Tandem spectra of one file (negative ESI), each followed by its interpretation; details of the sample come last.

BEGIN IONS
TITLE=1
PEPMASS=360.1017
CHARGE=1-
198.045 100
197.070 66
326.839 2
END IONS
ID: Best ion formula, uncertain: C15H19O10-. What was isolated is the M+1 isotope of that ion. tR 33.0 min. Energy setting: 35.

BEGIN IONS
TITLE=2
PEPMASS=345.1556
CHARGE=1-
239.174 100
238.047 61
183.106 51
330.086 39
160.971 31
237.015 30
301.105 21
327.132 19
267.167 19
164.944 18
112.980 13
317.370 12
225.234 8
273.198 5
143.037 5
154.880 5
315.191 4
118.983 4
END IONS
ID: Best ion formula, uncertain: C16H25O8-. This ion alone may not settle the call. Some main peaks are unassigned, so the spectrum may be mixed. tR 33.0 min. Energy setting: 35.

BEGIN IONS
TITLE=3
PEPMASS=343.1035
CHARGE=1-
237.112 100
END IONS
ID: Best ion formula, uncertain: C15H19O9-. tR 33.1 min. Energy setting: 35.

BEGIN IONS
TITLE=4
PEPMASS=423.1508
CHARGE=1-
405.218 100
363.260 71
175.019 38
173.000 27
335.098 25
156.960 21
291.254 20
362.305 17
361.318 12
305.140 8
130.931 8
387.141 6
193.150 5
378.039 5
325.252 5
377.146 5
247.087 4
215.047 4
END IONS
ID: Best ion formula, uncertain: C17H27O12-. Some main peaks are unassigned, so the spectrum may be mixed. tR 33.1 min. Energy setting: 35.

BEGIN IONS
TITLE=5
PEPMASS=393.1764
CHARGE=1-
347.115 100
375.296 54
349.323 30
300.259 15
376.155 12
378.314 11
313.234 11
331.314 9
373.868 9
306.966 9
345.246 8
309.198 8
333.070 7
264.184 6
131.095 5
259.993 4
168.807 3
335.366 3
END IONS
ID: Best ion formula, uncertain: C17H29O10-. This ion alone may not settle the call. Some main peaks are unassigned, so the spectrum may be mixed. tR 33.4 min. Energy setting: 35.

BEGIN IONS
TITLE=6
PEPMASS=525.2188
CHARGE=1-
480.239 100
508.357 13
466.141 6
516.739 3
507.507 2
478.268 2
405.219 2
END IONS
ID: Best ion formula, uncertain: C22H37O14-. This scan alone may not settle the call. Some main peaks are unassigned, so the spectrum may be mixed. tR 33.5 min. Energy setting: 35.

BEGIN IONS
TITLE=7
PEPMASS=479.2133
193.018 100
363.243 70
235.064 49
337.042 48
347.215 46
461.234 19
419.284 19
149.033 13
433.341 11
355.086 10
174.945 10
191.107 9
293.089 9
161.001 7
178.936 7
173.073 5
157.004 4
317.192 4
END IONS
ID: Best ion formula, uncertain: C21H35O12-. This ion alone may not settle the call. Some main peaks are unassigned, so the spectrum may be mixed. The spectrum may be mixed. tR 33.5 min. Energy setting: 35.

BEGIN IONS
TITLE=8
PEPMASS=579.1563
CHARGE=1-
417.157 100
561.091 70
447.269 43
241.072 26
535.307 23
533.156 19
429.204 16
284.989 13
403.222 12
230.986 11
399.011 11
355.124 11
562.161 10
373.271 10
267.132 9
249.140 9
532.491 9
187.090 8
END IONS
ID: Best ion formula, uncertain: C23H31O17-. Some main peaks are unassigned, so the spectrum may be mixed. tR 33.7 min. Energy setting: 35.

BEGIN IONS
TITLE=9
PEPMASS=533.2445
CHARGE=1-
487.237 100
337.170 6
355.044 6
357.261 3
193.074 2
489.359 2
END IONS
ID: Formula candidates: C34H33N2O4- (55% of fragment height); C26H37N4O6S- (61% of fragment height). Assuming C34H33N2O4-: peaks explained: 487.237 C33H31N2O2-, 337.170 C24H21N2-. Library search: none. tR 33.8 min. Energy setting: 35.

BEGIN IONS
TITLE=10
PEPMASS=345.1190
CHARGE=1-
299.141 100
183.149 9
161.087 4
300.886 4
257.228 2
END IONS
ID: Best ion formula, uncertain: C15H21O9-. This scan alone may not settle the call. Some main peaks are unassigned, so the spectrum may be mixed. tR 34.0 min. Energy setting: 35.

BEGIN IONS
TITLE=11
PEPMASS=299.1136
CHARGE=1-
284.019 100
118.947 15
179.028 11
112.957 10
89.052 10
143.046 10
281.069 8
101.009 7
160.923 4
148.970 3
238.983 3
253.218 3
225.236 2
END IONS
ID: Best ion formula, uncertain: C14H19O7-. This ion alone may not settle the call. Some main peaks are unassigned, so the spectrum may be mixed. tR 34.1 min. Energy setting: 35.

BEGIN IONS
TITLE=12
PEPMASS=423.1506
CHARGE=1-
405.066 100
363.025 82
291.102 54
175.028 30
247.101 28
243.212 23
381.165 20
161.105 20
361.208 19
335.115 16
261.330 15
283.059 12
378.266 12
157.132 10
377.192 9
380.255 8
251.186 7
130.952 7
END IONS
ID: Best ion formula, uncertain: C17H27O12-. This scan alone may not settle the call. Some main peaks are unassigned, so the spectrum may be mixed. tR 34.3 min. Energy setting: 35.

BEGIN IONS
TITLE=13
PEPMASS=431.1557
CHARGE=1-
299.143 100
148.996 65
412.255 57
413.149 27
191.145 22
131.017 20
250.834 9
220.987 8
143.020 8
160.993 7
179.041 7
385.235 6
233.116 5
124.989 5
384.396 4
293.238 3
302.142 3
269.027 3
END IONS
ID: Best ion formula, uncertain: C19H27O11-. This ion alone may not settle the call. Some main peaks are unassigned, so the spectrum may be mixed. tR 34.3 min. Energy setting: 35.

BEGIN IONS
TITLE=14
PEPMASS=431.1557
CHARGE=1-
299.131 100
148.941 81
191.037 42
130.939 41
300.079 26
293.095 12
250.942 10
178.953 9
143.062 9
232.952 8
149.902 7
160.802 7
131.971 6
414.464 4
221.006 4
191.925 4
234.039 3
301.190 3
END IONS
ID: Best ion formula, uncertain: C19H27O11-. This ion alone may not settle the call. Some main peaks are unassigned, so the spectrum may be mixed. tR 34.3 min. Energy setting: 35.

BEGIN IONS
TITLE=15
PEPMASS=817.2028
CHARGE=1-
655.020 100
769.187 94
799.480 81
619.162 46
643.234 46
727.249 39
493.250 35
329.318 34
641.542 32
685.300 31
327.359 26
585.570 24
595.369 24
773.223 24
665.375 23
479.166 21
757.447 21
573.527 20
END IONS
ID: Best ion formula, uncertain: C34H41O23-. This scan alone may not settle the call. Some main peaks are unassigned, so the spectrum may be mixed. tR 34.3 min. Energy setting: 35.

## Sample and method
Listed for the study as a whole: Petroselinum crispum, blank sample
Mass spectrometer: LTQ-FT (Thermo Fisher Scientific)
Sample metadata: organism: Petroselinum crispum; tissue: shoot; cultivar: Paramount; treatment: greenhouse grown
Title: LC-MS analysis of parsley
